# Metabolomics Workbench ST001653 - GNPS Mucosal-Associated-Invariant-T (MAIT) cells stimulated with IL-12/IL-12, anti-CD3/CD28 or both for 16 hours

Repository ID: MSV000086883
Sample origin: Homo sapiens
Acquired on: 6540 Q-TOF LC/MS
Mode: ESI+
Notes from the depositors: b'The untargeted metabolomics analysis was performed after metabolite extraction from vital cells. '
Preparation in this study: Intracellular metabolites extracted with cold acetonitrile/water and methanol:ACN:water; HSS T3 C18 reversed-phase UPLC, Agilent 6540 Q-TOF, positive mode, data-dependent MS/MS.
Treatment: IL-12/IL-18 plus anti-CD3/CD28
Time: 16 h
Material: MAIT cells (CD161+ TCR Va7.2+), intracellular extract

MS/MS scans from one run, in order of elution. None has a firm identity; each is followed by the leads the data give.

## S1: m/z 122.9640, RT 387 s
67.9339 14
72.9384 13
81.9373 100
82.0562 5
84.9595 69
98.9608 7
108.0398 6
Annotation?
Reads as inorganic or metal-containing ion. (p = 0.80)

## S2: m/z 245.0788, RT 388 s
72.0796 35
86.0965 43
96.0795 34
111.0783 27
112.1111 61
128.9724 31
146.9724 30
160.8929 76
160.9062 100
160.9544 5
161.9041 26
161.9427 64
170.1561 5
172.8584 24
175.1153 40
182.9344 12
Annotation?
Low-mass fragments fit 112.1111 C7H14N+, 86.0965 C5H12N+. Possible markers: 86.0965 (leucine or isoleucine immonium). Formula: undetermined. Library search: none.

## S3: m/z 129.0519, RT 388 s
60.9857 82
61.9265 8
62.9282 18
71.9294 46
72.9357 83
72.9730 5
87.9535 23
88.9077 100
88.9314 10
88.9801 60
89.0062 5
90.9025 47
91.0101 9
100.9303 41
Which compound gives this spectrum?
Reads as inorganic or metal-containing ion. (p = 0.80)

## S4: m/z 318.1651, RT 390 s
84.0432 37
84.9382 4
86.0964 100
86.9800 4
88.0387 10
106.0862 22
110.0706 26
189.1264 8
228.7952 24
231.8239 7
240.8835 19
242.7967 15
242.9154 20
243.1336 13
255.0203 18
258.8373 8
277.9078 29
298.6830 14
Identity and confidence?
Ion formula probably C13H24N3O6+. This spectrum alone may not be enough to confirm it.

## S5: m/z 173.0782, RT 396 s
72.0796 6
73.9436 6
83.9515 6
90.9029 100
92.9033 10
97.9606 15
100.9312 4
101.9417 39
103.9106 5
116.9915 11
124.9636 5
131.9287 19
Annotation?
Reads as inorganic or metal-containing ion. (p = 0.80)

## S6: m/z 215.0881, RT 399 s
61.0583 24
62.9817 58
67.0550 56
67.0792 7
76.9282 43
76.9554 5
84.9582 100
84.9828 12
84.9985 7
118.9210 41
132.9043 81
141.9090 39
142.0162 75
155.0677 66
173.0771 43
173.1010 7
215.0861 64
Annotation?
Precursor loses C2H2O to 173.0771, C2H4O2 to 155.0677. Formula: undetermined. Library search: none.

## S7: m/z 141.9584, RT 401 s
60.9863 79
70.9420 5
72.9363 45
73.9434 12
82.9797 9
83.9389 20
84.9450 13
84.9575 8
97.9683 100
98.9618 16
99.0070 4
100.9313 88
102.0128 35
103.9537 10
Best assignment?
Reads as inorganic or metal-containing ion. (p = 0.80)

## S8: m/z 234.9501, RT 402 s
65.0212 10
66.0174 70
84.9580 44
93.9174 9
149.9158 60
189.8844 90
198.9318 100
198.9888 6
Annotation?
Reads as inorganic or metal-containing ion. (p = 0.65)

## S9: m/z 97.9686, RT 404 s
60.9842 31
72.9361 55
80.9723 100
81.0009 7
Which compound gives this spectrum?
Reads as inorganic or metal-containing ion. This scan alone may not settle the call. (p = 0.78)

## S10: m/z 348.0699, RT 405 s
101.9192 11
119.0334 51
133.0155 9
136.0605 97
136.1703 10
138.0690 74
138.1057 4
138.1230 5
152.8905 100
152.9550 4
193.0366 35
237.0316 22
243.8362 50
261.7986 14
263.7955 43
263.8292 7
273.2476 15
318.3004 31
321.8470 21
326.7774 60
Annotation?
Ion formula probably C10H15N5O7P+. Some main peaks are unassigned, so the spectrum may be mixed.

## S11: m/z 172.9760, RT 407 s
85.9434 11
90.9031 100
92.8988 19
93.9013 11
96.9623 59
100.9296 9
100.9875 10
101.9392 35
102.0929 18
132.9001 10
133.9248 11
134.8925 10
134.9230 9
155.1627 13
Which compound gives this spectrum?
Reads as inorganic or metal-containing ion. (p = 0.80)

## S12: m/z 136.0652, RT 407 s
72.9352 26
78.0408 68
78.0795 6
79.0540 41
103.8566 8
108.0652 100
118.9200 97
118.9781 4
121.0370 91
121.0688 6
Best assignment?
Formula: undetermined. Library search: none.

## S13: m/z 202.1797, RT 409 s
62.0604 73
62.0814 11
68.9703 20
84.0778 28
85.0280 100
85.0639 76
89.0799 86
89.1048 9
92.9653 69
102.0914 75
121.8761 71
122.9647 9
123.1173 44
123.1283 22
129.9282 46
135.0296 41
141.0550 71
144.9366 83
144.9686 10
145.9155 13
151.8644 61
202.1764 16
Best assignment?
Ion C11H24NO2+, likely [M+H]+ of C11H23NO2; structure open. Some main peaks are unassigned, so the spectrum may be mixed.

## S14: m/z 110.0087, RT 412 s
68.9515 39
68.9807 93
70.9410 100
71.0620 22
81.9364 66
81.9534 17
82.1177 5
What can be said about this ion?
Reads as inorganic or metal-containing ion. (p = 0.65)

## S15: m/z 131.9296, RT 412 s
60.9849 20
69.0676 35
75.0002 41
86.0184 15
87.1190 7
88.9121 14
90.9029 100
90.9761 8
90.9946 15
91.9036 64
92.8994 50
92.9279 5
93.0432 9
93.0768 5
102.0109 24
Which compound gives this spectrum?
Reads as inorganic or metal-containing ion. This scan alone may not settle the call. (p = 0.78)

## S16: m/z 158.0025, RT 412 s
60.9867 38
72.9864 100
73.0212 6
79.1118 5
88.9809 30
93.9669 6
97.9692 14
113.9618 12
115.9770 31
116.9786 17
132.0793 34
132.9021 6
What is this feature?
Reads as inorganic or metal-containing ion. (p = 0.65)

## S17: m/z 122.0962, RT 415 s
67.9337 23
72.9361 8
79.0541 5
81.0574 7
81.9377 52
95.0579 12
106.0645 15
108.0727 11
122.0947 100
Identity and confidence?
Low-mass fragments fit 106.0645 C7H8N+, 79.0541 C6H7+. Formula: undetermined. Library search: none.

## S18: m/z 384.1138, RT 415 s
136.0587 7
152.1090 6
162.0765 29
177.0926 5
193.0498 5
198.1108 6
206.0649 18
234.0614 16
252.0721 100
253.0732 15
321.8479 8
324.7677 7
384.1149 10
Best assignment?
Likely S-N6-succinyladenosine, O=C(O)CC(Nc1ncnc2c1ncn2C1OC(CO)C(O)C1O)C(=O)O (C14H17N5O8, [M+H]+). Class: Purine nucleosides. (p = 0.78).
Peak assignments: 206.0649: C7H12NO6+; 252.0721: C9H10N5O4+ (piece *n1cnc2c(NC(CC(=O)O)C(=O)O)ncnc21); 384.1149: C14H18N5O8+ (precursor)
Structure candidates for C14H17N5O8 [M+H]+, most likely first: S-N6-succinyladenosine, O=C(O)CC(Nc1ncnc2c1ncn2C1OC(CO)C(O)C1O)C(=O)O 0.78; none of these 0.22

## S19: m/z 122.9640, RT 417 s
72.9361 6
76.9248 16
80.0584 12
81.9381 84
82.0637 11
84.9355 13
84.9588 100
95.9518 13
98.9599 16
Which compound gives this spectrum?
Reads as inorganic or metal-containing ion. (p = 0.80)

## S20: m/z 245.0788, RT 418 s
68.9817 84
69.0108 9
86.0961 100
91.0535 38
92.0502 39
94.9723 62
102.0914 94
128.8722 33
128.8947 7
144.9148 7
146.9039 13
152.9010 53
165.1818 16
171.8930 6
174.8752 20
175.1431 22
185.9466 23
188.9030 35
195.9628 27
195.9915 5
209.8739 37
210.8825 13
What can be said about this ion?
Low-mass fragments fit 102.0914 C5H12NO+, 92.0502 C6H6N+, 91.0535 C7H7+, 86.0961 C5H12N+. Possible markers: 91.0535 (benzyl or tropylium), 86.0961 (leucine or isoleucine immonium). Formula: undetermined. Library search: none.

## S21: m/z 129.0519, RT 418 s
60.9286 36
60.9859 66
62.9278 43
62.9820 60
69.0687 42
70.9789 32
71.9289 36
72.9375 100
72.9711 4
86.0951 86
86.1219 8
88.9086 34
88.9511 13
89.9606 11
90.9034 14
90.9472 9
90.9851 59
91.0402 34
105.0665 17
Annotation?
Reads as inorganic or metal-containing ion. This scan alone may not settle the call. (p = 0.76)

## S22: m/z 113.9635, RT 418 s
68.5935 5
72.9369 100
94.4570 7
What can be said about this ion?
Reads as inorganic or metal-containing ion. This scan alone may not settle the call. (p = 0.78)
